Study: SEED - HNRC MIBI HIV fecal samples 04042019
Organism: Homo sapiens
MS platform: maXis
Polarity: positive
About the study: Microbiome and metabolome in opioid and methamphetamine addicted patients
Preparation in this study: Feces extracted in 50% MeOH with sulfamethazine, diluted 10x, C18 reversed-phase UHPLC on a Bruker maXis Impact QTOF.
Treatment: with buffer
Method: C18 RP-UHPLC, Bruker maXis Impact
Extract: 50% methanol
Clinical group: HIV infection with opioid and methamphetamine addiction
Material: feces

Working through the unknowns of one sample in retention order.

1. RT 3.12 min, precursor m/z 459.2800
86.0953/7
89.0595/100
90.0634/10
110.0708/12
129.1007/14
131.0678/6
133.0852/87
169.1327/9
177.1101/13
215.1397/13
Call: Small ions: 89.0595 C4H9O2+, 86.0953 C5H12N+. Possible markers: 89.0595 (polyethylene glycol unit). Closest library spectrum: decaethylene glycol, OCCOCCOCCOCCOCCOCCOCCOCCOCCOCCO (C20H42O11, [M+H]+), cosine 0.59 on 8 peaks; too weak to name it.

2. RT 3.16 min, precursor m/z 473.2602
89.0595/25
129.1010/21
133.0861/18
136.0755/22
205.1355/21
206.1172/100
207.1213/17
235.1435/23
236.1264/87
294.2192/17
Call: Small ions: 89.0595 C4H9O2+. Possible markers: 89.0595 (polyethylene glycol unit).

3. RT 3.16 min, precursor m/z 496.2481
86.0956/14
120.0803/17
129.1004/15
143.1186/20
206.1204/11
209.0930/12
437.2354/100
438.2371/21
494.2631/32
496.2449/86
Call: Best ion formula, uncertain: C27H34N3O6+. A better scan would help confirm this.

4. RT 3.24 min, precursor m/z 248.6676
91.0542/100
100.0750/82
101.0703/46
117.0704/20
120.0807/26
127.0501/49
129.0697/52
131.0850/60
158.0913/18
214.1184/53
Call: Not annotated.

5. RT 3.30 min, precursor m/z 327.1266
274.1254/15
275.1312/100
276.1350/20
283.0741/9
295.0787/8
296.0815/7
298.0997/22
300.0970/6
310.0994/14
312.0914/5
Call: Likely formula C19H19ClN2O ([M+H]+, ion C19H20ClN2O+).

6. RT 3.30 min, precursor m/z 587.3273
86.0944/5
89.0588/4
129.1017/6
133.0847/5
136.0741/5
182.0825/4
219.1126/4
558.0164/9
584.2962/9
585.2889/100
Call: Composition C26H51O14+; not identified further. A better scan would help confirm this. Much of the strong signal is not assigned to this ion.

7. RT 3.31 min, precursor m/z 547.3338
87.0443/7 (C4H7O2+)
89.0598/80 (C4H9O2+)
117.0908/3
129.1022/3
131.0683/4
133.0859/100 (C6H13O3+)
134.0896/6
177.1122/30 (C8H17O4+)
178.1145/5
547.3353/4 (C24H51O13+ precursor)
Call: Tentatively dodecaethylene glycol, OCCOCCOCCOCCOCCOCCOCCOCCOCCOCCOCCOCCO (C24H50O13, [M+H]+). Likely class: Organooxygen compounds.
Ranked candidates for C24H50O13 [M+H]+: dodecaethylene glycol, OCCOCCOCCOCCOCCOCCOCCOCCOCCOCCOCCOCCO (0.69); other (0.31)

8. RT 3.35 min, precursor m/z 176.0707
77.0380/3
95.0483/1
103.0541/12 (C8H7+ (C2H3NO2 lost))
104.0496/2
117.0568/2
128.0502/3
130.0652/100 (C9H8N+ indolylmethyl (quinolinium))
131.0682/12
Call: [M+H]+ of C10H9NO2, probably Indole-3-acetic acid, O=C(O)Cc1c[nH]c2ccccc12. Likely class: Indoles and derivatives.
Ranked candidates for C10H9NO2 [M+H]+: Indole-3-acetic acid, O=C(O)Cc1c[nH]c2ccccc12 (0.71); other (0.29)

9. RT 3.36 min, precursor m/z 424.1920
84.0804/31 (C5H10N+)
120.0805/24 (C8H10N+)
124.0389/18 (C6H6NO2+)
125.1071/100 (C7H13N2+)
146.0960/32 (C10H12N+)
156.0112/16 (C6H6NO2S+)
172.0065/54 (C6H6NO3S+)
218.1557/19 (C11H24NOS+)
234.1723/19
406.1817/31 (C20H28N3O4S+ (H2O lost))
Call: Likely formula C20H29N3O5S ([M+H]+, ion C20H30N3O5S+). Likely class: Benzene and substituted derivatives.

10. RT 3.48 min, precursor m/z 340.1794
89.0598/100 (C4H9O2+)
133.0857/66 (C6H13O3+)
144.0770/9
177.1125/32 (C8H17O4+)
189.0473/16
199.0941/11
233.0686/23
337.6708/37
338.1729/10
340.1786/63
Call: Best ion formula, uncertain: C14H30NO6S+. A better scan would help confirm this.

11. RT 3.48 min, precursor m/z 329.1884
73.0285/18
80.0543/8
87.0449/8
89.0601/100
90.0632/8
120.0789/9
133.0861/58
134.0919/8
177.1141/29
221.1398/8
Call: Small ions: 89.0601 C4H9O2+, 87.0449 C4H7O2+, 73.0285 C3H5O2+. Possible markers: 89.0601 (polyethylene glycol unit).

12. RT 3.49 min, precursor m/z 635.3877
87.0447/9 (C4H7O2+)
89.0598/57 (C4H9O2+ (piece *CCOCCO))
131.0709/4 (C6H11O3+)
133.0859/100 (C6H13O3+ (piece *CCOCCOCCO))
134.0885/9
175.0949/5 (C8H15O4+)
177.1118/32 (C8H17O4+ (piece *CCOCCOCCOCCO))
178.1166/4
221.1406/4
635.3829/3 (C28H59O15+ precursor)
Call: [M+H]+ of C28H58O15, probably HO-PEG14-OH, OCCOCCOCCOCCOCCOCCOCCOCCOCCOCCOCCOCCOCCOCCO. Likely class: Organooxygen compounds.
Ranked candidates for C28H58O15 [M+H]+: HO-PEG14-OH, OCCOCCOCCOCCOCCOCCOCCOCCOCCOCCOCCOCCOCCOCCO (0.80); other (0.20)

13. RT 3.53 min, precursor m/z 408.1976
84.0809/17 (C5H10N+)
108.0443/16 (C6H6NO+)
120.0809/15 (C8H10N+)
125.1073/100 (C7H13N2+)
126.1103/10
140.0168/12 (C6H6NOS+)
146.0968/21 (C10H12N+)
156.0116/75 (C6H6NO2S+)
234.1733/23
390.1858/28 (C20H28N3O3S+ (H2O lost))
Call: Tentatively CC(C)(O)CN(CC(O)C(N)Cc1ccccc1)S(=O)(=O)c1ccc(N)cc1 (C20H29N3O4S, [M+H]+). Likely class: Benzene and substituted derivatives.
Ranked candidates for C20H29N3O4S [M+H]+: CC(C)(O)CN(CC(O)C(N)Cc1ccccc1)S(=O)(=O)c1ccc(N)cc1 (0.54); other (0.46)

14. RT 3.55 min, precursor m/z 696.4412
87.0445/7 (C4H7O2+)
89.0598/57 (C4H9O2+ (piece *CCOCCO))
131.0703/6 (C6H11O3+)
133.0861/100 (C6H13O3+ (piece *CCOCCOCCO))
134.0892/7
177.1126/42 (C8H17O4+ (piece *CCOCCOCCOCCO))
221.1389/10 (C10H21O5+ (piece *CCOCCOCCOCCOCCO))
679.4130/20 (C30H63O16+ (NH3 lost))
680.4165/8
696.4408/13 (C30H66NO16+ precursor)
Call: [M+NH4]+ of C30H62O16, probably HO-PEG15-OH, OCCOCCOCCOCCOCCOCCOCCOCCOCCOCCOCCOCCOCCOCCOCCO. Likely class: Organooxygen compounds.
Ranked candidates for C30H62O16 [M+NH4]+: HO-PEG15-OH, OCCOCCOCCOCCOCCOCCOCCOCCOCCOCCOCCOCCOCCOCCOCCO (0.76); other (0.24)

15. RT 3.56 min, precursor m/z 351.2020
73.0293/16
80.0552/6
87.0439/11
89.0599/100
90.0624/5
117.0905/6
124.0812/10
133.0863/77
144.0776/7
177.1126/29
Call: Small ions: 89.0599 C4H9O2+, 87.0439 C4H7O2+, 73.0293 C3H5O2+. Possible markers: 89.0599 (polyethylene glycol unit).
